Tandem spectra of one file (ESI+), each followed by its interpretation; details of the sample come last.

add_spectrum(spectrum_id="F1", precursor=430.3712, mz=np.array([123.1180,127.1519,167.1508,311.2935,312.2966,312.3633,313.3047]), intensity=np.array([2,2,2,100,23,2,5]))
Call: Ion formula probably C28H48NO2+. Eluted at 6.9 min.
Annotated peaks: 311.2935 = C20H39O2+ (loss of C8H9N)

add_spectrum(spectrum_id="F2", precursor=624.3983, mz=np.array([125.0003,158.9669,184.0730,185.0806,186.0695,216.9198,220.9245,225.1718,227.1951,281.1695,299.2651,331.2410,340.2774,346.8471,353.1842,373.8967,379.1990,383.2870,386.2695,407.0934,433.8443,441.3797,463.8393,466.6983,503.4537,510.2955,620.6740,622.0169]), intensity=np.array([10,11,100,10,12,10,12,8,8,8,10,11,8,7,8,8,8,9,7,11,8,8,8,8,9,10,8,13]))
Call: Tentatively the lipid LPC 26:6 (C34H58NO7P, [M+H]+). Eluted at 7.2 min.
Annotated peaks: 125.0003 = C2H6O4P+ | 184.0730 = C5H15NO4P+ | 185.0806 = C9H13O4+ | 510.2955 = C27H45NO6P+ (loss of C7H14O)

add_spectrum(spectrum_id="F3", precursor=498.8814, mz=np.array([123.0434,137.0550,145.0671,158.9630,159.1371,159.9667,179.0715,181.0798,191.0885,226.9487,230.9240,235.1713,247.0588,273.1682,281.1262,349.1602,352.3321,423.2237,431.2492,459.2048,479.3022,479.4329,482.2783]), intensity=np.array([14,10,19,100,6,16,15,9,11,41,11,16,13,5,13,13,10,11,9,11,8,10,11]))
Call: Likely inorganic or metal-containing ion. A better scan would help confirm this. Eluted at 8.9 min.

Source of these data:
Organism or sample type: Acropora yongei
Instrument: maXis
Extract: 70% methanol
Material: coral tissue extract
Method: C18 UPLC, positive ESI, maXis Q-TOF
Study: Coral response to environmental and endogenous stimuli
